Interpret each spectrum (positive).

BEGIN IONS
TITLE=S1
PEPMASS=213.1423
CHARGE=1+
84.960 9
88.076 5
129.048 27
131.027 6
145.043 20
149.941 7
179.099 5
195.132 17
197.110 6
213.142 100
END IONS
Losses from the precursor: H2O to 195.132. RT 2.3 min.

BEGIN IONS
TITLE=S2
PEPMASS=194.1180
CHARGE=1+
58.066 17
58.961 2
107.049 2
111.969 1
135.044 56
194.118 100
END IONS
[M]+ of C11H16NO2; best candidate, uncertain: (4-carboxyphenyl)methyl-trimethylazanium, C[N+](C)(C)Cc1ccc(C(=O)O)cc1. RT 2.3 min.
Annotated peaks: 194.118: C11H16NO2+ precursor | 135.044: C8H7O2+ (C3H9N lost) | 107.049: C7H7O+ (C4H9NO lost) | 58.066: C3H8N+
Candidates for C11H16NO2 [M]+, with the chance of each: (4-carboxyphenyl)methyl-trimethylazanium, C[N+](C)(C)Cc1ccc(C(=O)O)cc1 58% | (3-carboxyphenyl)methyl-trimethylazanium, C[N+](C)(C)Cc1cccc(C(=O)O)c1 6% | not listed 36%

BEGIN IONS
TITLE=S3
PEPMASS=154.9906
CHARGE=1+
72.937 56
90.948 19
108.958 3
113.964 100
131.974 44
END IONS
Reads as inorganic or metal-containing ion. RT 2.4 min.

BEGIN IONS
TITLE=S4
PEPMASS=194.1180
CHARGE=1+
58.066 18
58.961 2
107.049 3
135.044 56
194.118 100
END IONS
[M]+ of C11H16NO2; best candidate, uncertain: (4-carboxyphenyl)methyl-trimethylazanium, C[N+](C)(C)Cc1ccc(C(=O)O)cc1. RT 2.6 min.
Annotated peaks: 194.118: C11H16NO2+ precursor | 135.044: C8H7O2+ (C3H9N lost) | 107.049: C7H7O+ (C4H9NO lost) | 58.066: C3H8N+
Candidates for C11H16NO2 [M]+, with the chance of each: (4-carboxyphenyl)methyl-trimethylazanium, C[N+](C)(C)Cc1ccc(C(=O)O)cc1 58% | (3-carboxyphenyl)methyl-trimethylazanium, C[N+](C)(C)Cc1cccc(C(=O)O)c1 6% | not listed 36%

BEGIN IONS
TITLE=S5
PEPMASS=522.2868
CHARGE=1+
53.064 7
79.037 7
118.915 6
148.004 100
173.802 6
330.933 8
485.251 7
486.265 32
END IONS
Ion C26H45NNaO6S+, likely [M+Na]+ of C26H45NO6S; structure open. Likely class: Steroids and steroid derivatives. RT 3.0 min.
Candidates for C26H45NO6S [M+Na]+, with the chance of each: Taurodeoxycholic acid, CC(CCC(=O)NCCS(=O)(=O)O)C1CCC2C3CCC4CC(O)CCC4(C)C3CC(O)C12C 30% | CC(CCC(=O)NCCS(=O)(=O)O)C1CCC2C1C(C)CC1C2C(O)CC2CC(O)CCC21C 7% | not listed 63%

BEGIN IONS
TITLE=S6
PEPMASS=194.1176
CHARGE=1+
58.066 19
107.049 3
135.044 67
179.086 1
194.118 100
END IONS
[M]+ of C11H16NO2; best candidate, uncertain: (4-carboxyphenyl)methyl-trimethylazanium, C[N+](C)(C)Cc1ccc(C(=O)O)cc1. RT 3.1 min.
Annotated peaks: 194.118: C11H16NO2+ precursor | 135.044: C8H7O2+ (C3H9N lost) | 58.066: C3H8N+
Candidates for C11H16NO2 [M]+, with the chance of each: (4-carboxyphenyl)methyl-trimethylazanium, C[N+](C)(C)Cc1ccc(C(=O)O)cc1 58% | (3-carboxyphenyl)methyl-trimethylazanium, C[N+](C)(C)Cc1cccc(C(=O)O)c1 6% | not listed 36%

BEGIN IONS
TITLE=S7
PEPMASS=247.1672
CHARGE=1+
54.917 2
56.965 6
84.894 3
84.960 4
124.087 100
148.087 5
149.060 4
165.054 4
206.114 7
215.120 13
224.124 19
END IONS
Possibly a dimer of the ion at 124.087. Low-mass fragments fit 148.087 C8H10N3+, 124.087 C6H10N3+. RT 3.5 min.

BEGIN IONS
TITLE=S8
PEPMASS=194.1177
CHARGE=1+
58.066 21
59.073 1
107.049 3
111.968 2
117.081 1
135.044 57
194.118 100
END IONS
[M]+ of C11H16NO2; best candidate, uncertain: (4-carboxyphenyl)methyl-trimethylazanium, C[N+](C)(C)Cc1ccc(C(=O)O)cc1. RT 3.7 min.
Annotated peaks: 194.118: C11H16NO2+ precursor | 135.044: C8H7O2+ (C3H9N lost) | 107.049: C7H7O+ (C4H9NO lost) | 58.066: C3H8N+
Candidates for C11H16NO2 [M]+, with the chance of each: (4-carboxyphenyl)methyl-trimethylazanium, C[N+](C)(C)Cc1ccc(C(=O)O)cc1 58% | (3-carboxyphenyl)methyl-trimethylazanium, C[N+](C)(C)Cc1cccc(C(=O)O)c1 6% | not listed 36%

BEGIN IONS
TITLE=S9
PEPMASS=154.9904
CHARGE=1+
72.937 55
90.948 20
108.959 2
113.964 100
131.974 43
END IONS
Reads as inorganic or metal-containing ion. RT 4.1 min.

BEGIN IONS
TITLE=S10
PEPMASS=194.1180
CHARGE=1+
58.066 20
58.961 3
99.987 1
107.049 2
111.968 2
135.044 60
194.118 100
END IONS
[M]+ of C11H16NO2; best candidate, uncertain: (4-carboxyphenyl)methyl-trimethylazanium, C[N+](C)(C)Cc1ccc(C(=O)O)cc1. RT 4.2 min.
Annotated peaks: 194.118: C11H16NO2+ precursor | 135.044: C8H7O2+ (C3H9N lost) | 107.049: C7H7O+ (C4H9NO lost) | 58.066: C3H8N+
Candidates for C11H16NO2 [M]+, with the chance of each: (4-carboxyphenyl)methyl-trimethylazanium, C[N+](C)(C)Cc1ccc(C(=O)O)cc1 58% | (3-carboxyphenyl)methyl-trimethylazanium, C[N+](C)(C)Cc1cccc(C(=O)O)c1 6% | not listed 36%

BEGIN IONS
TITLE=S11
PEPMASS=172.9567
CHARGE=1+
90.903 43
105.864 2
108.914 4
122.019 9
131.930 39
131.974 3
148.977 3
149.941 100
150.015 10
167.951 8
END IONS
Reads as inorganic or metal-containing ion. RT 4.3 min.

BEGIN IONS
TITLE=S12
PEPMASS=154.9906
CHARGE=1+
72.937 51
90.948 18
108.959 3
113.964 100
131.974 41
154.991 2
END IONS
Reads as inorganic or metal-containing ion. RT 4.3 min.

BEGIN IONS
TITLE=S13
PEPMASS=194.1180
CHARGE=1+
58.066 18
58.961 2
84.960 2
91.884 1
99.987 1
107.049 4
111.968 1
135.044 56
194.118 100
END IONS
[M]+ of C11H16NO2; best candidate, uncertain: (4-carboxyphenyl)methyl-trimethylazanium, C[N+](C)(C)Cc1ccc(C(=O)O)cc1. RT 4.5 min.
Annotated peaks: 194.118: C11H16NO2+ precursor | 135.044: C8H7O2+ (C3H9N lost) | 107.049: C7H7O+ (C4H9NO lost) | 58.066: C3H8N+
Candidates for C11H16NO2 [M]+, with the chance of each: (4-carboxyphenyl)methyl-trimethylazanium, C[N+](C)(C)Cc1ccc(C(=O)O)cc1 58% | (3-carboxyphenyl)methyl-trimethylazanium, C[N+](C)(C)Cc1cccc(C(=O)O)c1 6% | not listed 36%

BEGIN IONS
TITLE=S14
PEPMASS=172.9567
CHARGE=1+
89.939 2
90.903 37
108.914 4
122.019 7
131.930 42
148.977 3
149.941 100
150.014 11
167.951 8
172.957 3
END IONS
Reads as inorganic or metal-containing ion. RT 4.6 min.

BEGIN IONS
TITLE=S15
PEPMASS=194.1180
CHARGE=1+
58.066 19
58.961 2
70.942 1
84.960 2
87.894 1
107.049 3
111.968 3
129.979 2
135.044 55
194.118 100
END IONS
[M]+ of C11H16NO2; best candidate, uncertain: (4-carboxyphenyl)methyl-trimethylazanium, C[N+](C)(C)Cc1ccc(C(=O)O)cc1. RT 4.7 min.
Annotated peaks: 194.118: C11H16NO2+ precursor | 135.044: C8H7O2+ (C3H9N lost) | 107.049: C7H7O+ (C4H9NO lost) | 58.066: C3H8N+
Candidates for C11H16NO2 [M]+, with the chance of each: (4-carboxyphenyl)methyl-trimethylazanium, C[N+](C)(C)Cc1ccc(C(=O)O)cc1 58% | (3-carboxyphenyl)methyl-trimethylazanium, C[N+](C)(C)Cc1cccc(C(=O)O)c1 6% | not listed 36%

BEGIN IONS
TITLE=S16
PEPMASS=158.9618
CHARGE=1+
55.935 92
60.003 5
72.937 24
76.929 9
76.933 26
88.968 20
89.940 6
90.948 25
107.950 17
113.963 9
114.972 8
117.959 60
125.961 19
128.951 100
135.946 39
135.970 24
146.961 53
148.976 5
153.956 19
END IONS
Reads as inorganic or metal-containing ion. RT 4.8 min.

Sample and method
Mass spectrometer: Q Exactive
Study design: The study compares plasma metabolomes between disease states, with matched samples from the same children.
Preparation in this study: Plasma processed with Phree phospholipid removal kit (Phenomenex); Vanquish-Q Exactive, HESI positive mode; reverse phase C18 column, water-acetonitrile gradient with 0.1% formic acid.
Run details: material: standard mix of compounds; run type: standard; method: C18 reverse phase, positive mode, Q Exactive; extract: methanol-water 1:1
Data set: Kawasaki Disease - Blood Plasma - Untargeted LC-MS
